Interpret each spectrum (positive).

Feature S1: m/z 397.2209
365.1937(6%)
361.2005(7%) C21H29O5+ loss of 2 H2O
247.1694(10%) C16H23O2+ loss of C5H10O5
229.1588(7%) C16H21O+ loss of C5H12O6
223.0966(7%) C12H15O4+ loss of C9H18O3
215.0913(15%) C10H15O5+ loss of C11H18O2
198.0844(7%)
197.0810(100%) C10H13O4+
179.0704(26%) C10H11O3+
177.0912(11%) C11H13O2+
159.1168(7%) C12H15+
151.0755(8%) C9H11O2+
137.0599(12%) C8H9O2+
107.0856(6%) C8H11+
Annotation: C21H33O7+; most likely C21H32O7 as [M+H]+. No structure assigned. Retention time: 4.2 min.

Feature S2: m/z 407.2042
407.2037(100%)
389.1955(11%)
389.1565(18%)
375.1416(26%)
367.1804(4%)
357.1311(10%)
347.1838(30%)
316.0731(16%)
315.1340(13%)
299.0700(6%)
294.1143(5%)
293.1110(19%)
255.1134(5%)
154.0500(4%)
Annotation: C20H32NaO7+; most likely C20H32O7 as [M+Na]+. No structure assigned. Retention time: 4.2 min.

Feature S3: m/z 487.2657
470.2803(18%)
469.2751(100%)
451.2507(21%)
446.1341(39%)
407.2583(17%)
390.0725(45%)
253.1226(25%) C17H17O2+
225.1277(17%) C16H17O+
123.1169(24%) C9H15+
121.1014(21%)
111.0806(28%) C7H11O+
109.1013(19%) C8H13+
97.0649(24%) C6H9O+
95.0856(20%) C7H11+
Annotation: C26H40NaO7+; most likely C26H40O7 as [M+Na]+. No structure assigned. This scan alone may not settle the call. Retention time: 4.3 min.

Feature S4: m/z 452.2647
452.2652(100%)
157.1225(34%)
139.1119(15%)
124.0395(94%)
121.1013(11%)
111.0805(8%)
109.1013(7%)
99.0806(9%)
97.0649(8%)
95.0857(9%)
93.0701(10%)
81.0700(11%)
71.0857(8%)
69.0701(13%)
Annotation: Tentative formulas, best first: C24H38NO7+ (89% of fragment height). Assuming C24H38NO7+: main product ions: 157.1225 C9H17O2+, 139.1119 C9H15O+, 111.0805 C7H11O+, 109.1013 C8H13+, 99.0806 C6H11O+, 97.0649 C6H9O+, 95.0857 C7H11+, 93.0701 C7H9+, 81.0700 C6H9+, 71.0857 C5H11+, 69.0701 C5H9+. Retention time: 4.3 min.

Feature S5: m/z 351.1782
351.1768(100%) C17H28NaO6+ precursor
334.2075(1%)
334.1702(2%)
334.0819(1%)
333.2040(6%)
333.1667(14%) C17H26NaO5+ loss of H2O
333.0841(1%)
332.1890(1%)
316.0731(1%)
175.1118(1%) C12H15O+ loss of C5H13NaO5
161.0962(2%) C11H13O+ loss of C6H15NaO5
119.0858(1%) C9H11+
95.0859(1%) C7H11+
93.0700(1%) C7H9+
Annotation: Ion formula probably C17H28NaO6+. Retention time: 4.3 min.

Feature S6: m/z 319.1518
319.1515(100%) C16H24NaO5+ precursor
301.2158(4%)
301.1443(4%)
290.0912(3%)
283.1333(3%)
273.0842(3%)
272.0808(11%)
205.0688(3%)
179.1068(5%) C11H15O2+ loss of C5H9NaO3
175.1120(3%) C12H15O+ loss of C4H9NaO4
161.0962(11%) C11H13O+ loss of C5H11NaO4
133.1013(4%) C10H13+ loss of C6H11NaO5
119.0856(3%) C9H11+
81.0699(3%) C6H9+
Annotation: Composition C16H24NaO5+; not identified further. Possibly formed in the source. Retention time: 4.3 min.

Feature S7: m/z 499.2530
499.2561(45%) C24H36N4NaO6+ precursor
339.1714(9%)
338.1686(100%) C14H25N3NaO5+ loss of C10H11NO
225.0846(31%) C8H14N2NaO4+
207.0742(14%) C8H12N2NaO3+
140.0319(11%) C4H7NNaO3+
Annotation: Ion formula probably C24H36N4NaO6+. Retention time: 4.3 min.

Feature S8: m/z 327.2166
291.1959(50%) C18H27O3+ loss of 2 H2O
291.0419(53%)
273.1851(31%) C18H25O2+ loss of 3 H2O
196.1334(29%)
175.0958(33%) C8H15O4+ loss of C10H16O
142.1227(35%)
139.1119(28%) C9H15O+ loss of C9H16O4
129.0911(26%) C7H13O2+ loss of C11H18O3
111.0805(57%) C7H11O+
100.1121(100%)
99.0805(67%) C6H11O+
95.0856(39%) C7H11+
83.0856(77%) C6H11+
81.0700(33%) C6H9+
Annotation: Ion formula probably C18H31O5+. Retention time: 4.3 min.

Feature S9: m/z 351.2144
351.2143(100%) C18H32NaO5+ precursor
334.2076(1%)
334.0833(1%)
333.2041(9%) C18H30NaO4+ loss of H2O
333.1673(3%)
316.0731(2%)
277.2169(1%) C18H29O2+ loss of H3NaO3
221.1150(1%) C11H18NaO3+ loss of C7H14O2
161.0961(1%) C11H13O+ loss of C7H19NaO4
133.1010(1%) C10H13+
99.0805(1%) C6H11O+
95.0857(1%) C7H11+
93.0699(1%) C7H9+
81.0700(1%) C6H9+
Annotation: Ion formula probably C18H32NaO5+. Retention time: 4.3 min.

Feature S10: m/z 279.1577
279.1569(100%) C14H24NaO4+ precursor
261.1487(8%)
261.0758(9%)
243.1384(8%)
219.0655(7%)
217.0860(8%)
150.0550(6%)
149.0234(13%)
133.1013(6%) C10H13+ loss of C4H11NaO4
131.0857(8%) C10H11+ loss of C4H13NaO4
109.1012(8%) C8H13+ loss of C6H11NaO4
95.0856(15%) C7H11+ loss of C7H13NaO4
81.0700(14%) C6H9+ loss of C8H15NaO4
67.0544(8%) C5H7+
Annotation: Ion formula probably C14H24NaO4+. Another ion of the same compound would help confirm this. Retention time: 4.4 min.

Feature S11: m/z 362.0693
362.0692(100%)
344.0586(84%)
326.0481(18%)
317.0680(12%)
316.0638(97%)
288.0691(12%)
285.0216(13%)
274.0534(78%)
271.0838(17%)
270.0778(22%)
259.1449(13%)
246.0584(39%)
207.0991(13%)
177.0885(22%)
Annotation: Probably not a sample metabolite as such: iron adduct ion, FeC16H20NO5+. Retention time: 4.4 min.

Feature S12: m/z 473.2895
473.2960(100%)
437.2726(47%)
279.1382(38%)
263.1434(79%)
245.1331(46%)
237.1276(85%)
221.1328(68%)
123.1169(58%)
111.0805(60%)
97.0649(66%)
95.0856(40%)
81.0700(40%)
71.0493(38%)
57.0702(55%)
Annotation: Fragments with one fitting formula: 123.1169 C9H15+, 111.0805 C7H11O+, 97.0649 C6H9O+, 95.0856 C7H11+, 81.0700 C6H9+, 71.0493 C4H7O+, 57.0702 C4H9+. Tentative formulas, best first: C28H41O6+ (76% of fragment height). Retention time: 4.4 min.

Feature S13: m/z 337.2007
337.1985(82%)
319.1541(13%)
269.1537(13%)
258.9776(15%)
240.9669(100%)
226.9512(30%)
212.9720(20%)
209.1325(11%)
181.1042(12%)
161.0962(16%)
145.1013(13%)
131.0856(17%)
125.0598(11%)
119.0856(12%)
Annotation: Fragments with one fitting formula: 145.1013 C11H13+, 131.0856 C10H11+, 125.0598 C7H9O2+, 119.0856 C9H11+. Retention time: 4.4 min.

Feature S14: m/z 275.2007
275.2005(100%) C18H27O2+ precursor
258.1124(16%)
257.1903(12%) C18H25O+ loss of H2O
239.1823(8%)
161.1325(11%) C12H17+ loss of C6H10O2
149.0961(10%) C10H13O+ loss of C8H14O
147.1169(16%) C11H15+ loss of C7H12O2
133.1012(13%) C10H13+ loss of C8H14O2
121.1012(14%)
119.0856(10%) C9H11+ loss of C9H16O2
107.0856(8%) C8H11+ loss of C10H16O2
105.0699(9%) C8H9+ loss of C10H18O2
95.0855(11%) C7H11+ loss of C11H16O2
81.0699(9%) C6H9+ loss of C12H18O2
Annotation: Composition C18H27O2+; not identified further. Retention time: 4.4 min.

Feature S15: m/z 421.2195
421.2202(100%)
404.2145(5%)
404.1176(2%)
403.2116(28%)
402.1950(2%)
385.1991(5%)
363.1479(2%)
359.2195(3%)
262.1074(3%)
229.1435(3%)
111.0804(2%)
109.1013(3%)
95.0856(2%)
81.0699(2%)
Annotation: C21H34NaO7+; most likely C21H34O7 as [M+Na]+. No structure assigned. Retention time: 4.4 min.

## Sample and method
Sample origin: Alternaria
Acquired on: Q Exactive
This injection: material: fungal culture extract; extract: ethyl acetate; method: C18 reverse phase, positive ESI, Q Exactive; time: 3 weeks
Title: Chemical and Genetic Fungal Diversity
